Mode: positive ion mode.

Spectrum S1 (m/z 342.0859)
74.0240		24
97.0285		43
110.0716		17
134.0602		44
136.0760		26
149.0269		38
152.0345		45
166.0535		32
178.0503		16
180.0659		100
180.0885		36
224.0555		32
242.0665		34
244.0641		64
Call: Losses from the precursor: C6H8O6 to 166.0535. Tentative formulas, best first: C11H20NO9S+ (score 0.51, explains 91%). If right, neutral C11H19NO9S, [M+H]+. Assuming C11H20NO9S+: assigned ions: 244.0641 C10H14NO4S+, 242.0665 C10H12NO6+, 224.0555 C10H10NO5+, 180.0659 C9H10NO3+, 178.0503 C9H8NO3+, 166.0535 C5H12NO3S+, 152.0345 C7H6NO3+, 149.0269 C5H9O3S+, 136.0760 C8H10NO+, 134.0602 C8H8NO+, 97.0285 C5H5O2+, 74.0240 C2H4NO2+. Observed at 250 s.

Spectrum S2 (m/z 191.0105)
83.0494		10 <C5H7O+>
93.0336		100 <C6H5O+ loss of H3PO4>
98.9843		6 <H4O4P+ loss of C6H4O>
111.0442		11 <C6H7O2+ loss of HPO3>
191.0109		7 <C6H8O5P+ (precursor)>
Call: Best ion formula, uncertain: C6H8O5P+. Observed at 267 s.
Candidates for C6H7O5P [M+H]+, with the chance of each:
  oxepin-4-yl dihydrogen phosphate, O=P(O)(O)OC1=CC=COC=C1, p=13%
  7-oxabicyclo[4.1.0]hepta-2,4-dien-1-yl dihydrogen phosphate, O=P(O)(O)OC12C=CC=CC1O2, p=5%
  (6-oxocyclohexa-2,4-dien-1-yl) dihydrogen phosphate, O=C1C=CC=CC1OP(=O)(O)O, p=4%
  none of these, p=78%

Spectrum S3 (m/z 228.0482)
84.0810		13
96.0421		60 <C3H7NNaO+>
100.1123		4
127.0005		15 <C3H4NaO4+>
129.1025		4
142.0480		32 <C4H9NNaO3+ loss of C3H2O3>
150.0555		4
166.0478		16 <C6H9NNaO3+ loss of CH2O3>
172.9527		20
182.0963		4
184.0586		35 <C6H11NNaO4+ loss of CO2>
190.9630		5
210.0766		4
228.0487		100 <C7H11NNaO6+ (precursor)>
Call: Best ion formula, uncertain: C7H11NNaO6+. Observed at 285 s.

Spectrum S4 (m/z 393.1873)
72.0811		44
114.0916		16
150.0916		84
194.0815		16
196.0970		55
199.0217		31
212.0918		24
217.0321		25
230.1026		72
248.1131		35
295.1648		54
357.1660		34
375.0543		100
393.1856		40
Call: Losses from the precursor: 2 H2O to 357.1660. Small ions: 150.0916 C9H12NO+, 114.0916 C6H12NO+, 72.0811 C4H10N+. Observed at 293 s.

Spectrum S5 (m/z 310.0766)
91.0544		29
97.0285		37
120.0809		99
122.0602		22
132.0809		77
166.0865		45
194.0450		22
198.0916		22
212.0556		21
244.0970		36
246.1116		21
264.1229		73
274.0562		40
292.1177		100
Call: Losses from the precursor: 2 H2O to 274.0562. Small ions: 97.0285 C5H5O2+, 91.0544 C7H7+. Often a marker: 91.0544 (benzyl or tropylium); isomers are possible. Observed at 303 s.

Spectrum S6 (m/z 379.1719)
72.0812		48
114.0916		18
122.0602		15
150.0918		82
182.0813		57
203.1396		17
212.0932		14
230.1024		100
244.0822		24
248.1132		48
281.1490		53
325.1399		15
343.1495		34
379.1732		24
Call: Losses from the precursor: 3 H2O to 325.1399, C6H8O6 to 203.1396. Tentative formulas, best first: C15H27N2O9+ (score 0.78, explains 94%). If right, neutral C15H26N2O9, [M+H]+. Assuming C15H27N2O9+: peaks explained: 343.1495 C15H23N2O7+, 325.1399 C15H21N2O6+, 281.1490 C14H21N2O4+, 248.1132 C10H18NO6+, 244.0822 C10H14NO6+, 230.1024 C10H16NO5+, 203.1396 C9H19N2O3+, 182.0813 C9H12NO3+, 150.0918 C9H12NO+, 122.0602 C7H8NO+, 114.0916 C6H12NO+, 72.0812 C4H10N+. Observed at 357 s.

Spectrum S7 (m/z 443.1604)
72.0812		8 <C4H10N+>
81.0451		12 <C4H5N2+>
122.0715		100 <C6H8N3+>
123.0793		65 <C6H9N3+•>
150.0918		16 <C9H12NO+>
281.1066		73 <C12H17N4O2S+>
359.1606		25
389.1740		6
407.1812		9
443.1617		62 <C18H27N4O7S+ (precursor)>
Call: Best ion formula, uncertain: C18H27N4O7S+. Observed at 359 s.
Candidates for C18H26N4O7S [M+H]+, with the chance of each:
  Cc1ncc(Cn2c(C)c(CCOC3OC(CO)C(O)C(O)C3O)sc2=O)c(N)n1 (in silico), p=17%
  none of these, p=83%

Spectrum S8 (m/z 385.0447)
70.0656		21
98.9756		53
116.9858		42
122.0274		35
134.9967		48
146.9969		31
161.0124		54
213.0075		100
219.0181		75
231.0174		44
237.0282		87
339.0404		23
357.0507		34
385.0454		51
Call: Reads as metal adduct ion. Observed at 396 s.

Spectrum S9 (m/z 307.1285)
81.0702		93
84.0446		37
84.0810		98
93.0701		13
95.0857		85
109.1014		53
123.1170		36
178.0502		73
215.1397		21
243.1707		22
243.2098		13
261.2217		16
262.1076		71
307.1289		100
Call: Losses from the precursor: CH3NO to 262.1076. Tentative formulas, best first: C15H19N2O5+ (score 0.79, explains 89%). If right, neutral C15H18N2O5, [M+H]+. Assuming C15H19N2O5+: main product ions: 262.1076 C14H16NO4+, 178.0502 C9H8NO3+, 123.1170 C9H15+, 109.1014 C8H13+, 95.0857 C7H11+, 93.0701 C7H9+, 84.0810 C5H10N+, 84.0446 C4H6NO+, 81.0702 C6H9+. Observed at 431 s.

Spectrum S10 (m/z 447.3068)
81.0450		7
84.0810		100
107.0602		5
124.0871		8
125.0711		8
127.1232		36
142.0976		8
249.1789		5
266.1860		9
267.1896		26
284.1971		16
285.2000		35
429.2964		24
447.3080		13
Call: Losses from the precursor: H2O to 429.2964. Small ions: 142.0976 C6H12N3O+, 127.1232 C7H15N2+, 125.0711 C6H9N2O+, 124.0871 C6H10N3+, 84.0810 C5H10N+, 81.0450 C4H5N2+. Often a marker: 84.0810 (lysine or pipecolate immonium); isomers are possible. Observed at 442 s.

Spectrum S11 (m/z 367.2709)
70.0655		13 <C4H8N+>
72.0812		8 <C4H10N+>
84.0810		27 <C5H10N+>
85.0286		6 <C4H5O2+>
109.0288		5 <C6H5O2+ from *c1ccc(O)c(O)c1>
112.1122		100 <C7H14N+>
123.0442		17 <C7H7O2+ from *Cc1ccc(O)c(O)c1>
127.0393		5 <C6H7O3+>
129.1388		75 <C7H17N2+ from *CCCCNCCCN>
165.0549		15 <C9H9O3+ from *C(=O)CCc1ccc(O)c(O)c1>
222.1130		74 <C12H16NO3+ from *CCCNC(=O)CCc1ccc(O)c(O)c1>
293.1859		48 <C16H25N2O3+ from *CCCCNCCCNC(=O)CCc1ccc(O)c(O)c1>
367.2709		76 <C19H35N4O3+ (precursor)>
Call: Likely NCCCNCCCCNCCCNC(=O)CCc1ccc(O)c(O)c1 (C19H34N4O3, [M+H]+). Likely class: Phenols. Observed at 448 s.
Candidates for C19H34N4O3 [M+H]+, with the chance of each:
  NCCCNCCCCNCCCNC(=O)CCc1ccc(O)c(O)c1, p=75%
  NCCCNCCCCN(CCCN)C(=O)CCc1ccc(O)c(O)c1, p=5%
  none of these, p=20%

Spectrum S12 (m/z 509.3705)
84.0809		6 <C5H10N+>
112.1123		11 <C7H14N+>
123.0442		23 <C7H7O2+>
129.1388		5 <C7H17N2+>
165.0549		20 <C9H9O3+>
182.1542		12 <C11H20NO+>
200.1647		24 <C11H22NO2+>
222.1129		100 <C12H16NO3+>
271.2380		19 <C15H31N2O2+>
293.1859		36 <C16H25N2O3+>
509.3706		97 <C27H49N4O5+ (precursor)>
Call: Best ion formula, uncertain: C27H49N4O5+. Observed at 455 s.

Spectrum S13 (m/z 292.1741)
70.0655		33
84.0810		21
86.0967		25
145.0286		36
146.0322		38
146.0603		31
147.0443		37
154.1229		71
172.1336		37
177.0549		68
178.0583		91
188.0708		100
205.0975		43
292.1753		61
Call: Best ion formula, uncertain: C16H23N2O3+. The selected precursor is its M+1 isotope peak. Observed at 461 s.

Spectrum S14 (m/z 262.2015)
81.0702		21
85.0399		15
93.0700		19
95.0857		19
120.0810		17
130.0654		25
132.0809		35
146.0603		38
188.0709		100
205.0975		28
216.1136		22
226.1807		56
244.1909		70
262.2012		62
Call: Losses from the precursor: H2O to 244.1909, 2 H2O to 226.1807. Observed at 463 s.

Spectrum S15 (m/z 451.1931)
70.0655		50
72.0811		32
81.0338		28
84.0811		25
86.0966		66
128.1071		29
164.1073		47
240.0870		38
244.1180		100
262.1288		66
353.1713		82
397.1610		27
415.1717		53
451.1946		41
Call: Losses from the precursor: 2 H2O to 415.1717, 3 H2O to 397.1610. Tentative formulas, best first: C18H31N2O11+ (score 0.90, explains 100%). If right, neutral C18H30N2O11, [M+H]+. Assuming C18H31N2O11+: fragment formulas: 415.1717 C18H27N2O9+, 397.1610 C18H25N2O8+, 353.1713 C17H25N2O6+, 262.1288 C11H20NO6+, 244.1180 C11H18NO5+, 240.0870 C11H14NO5+, 164.1073 C10H14NO+, 128.1071 C7H14NO+, 86.0966 C5H12N+, 84.0811 C5H10N+, 81.0338 C5H5O+, 72.0811 C4H10N+, 70.0655 C4H8N+. Observed at 469 s.

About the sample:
Source given for the study: Solanum lycopersicum
MS platform: Q Exactive
Preparation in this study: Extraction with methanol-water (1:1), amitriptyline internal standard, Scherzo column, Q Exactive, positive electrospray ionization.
Extract: methanol-water (1:1)
Method: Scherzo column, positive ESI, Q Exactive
Data set: Tomato Endophyte Positive Mode
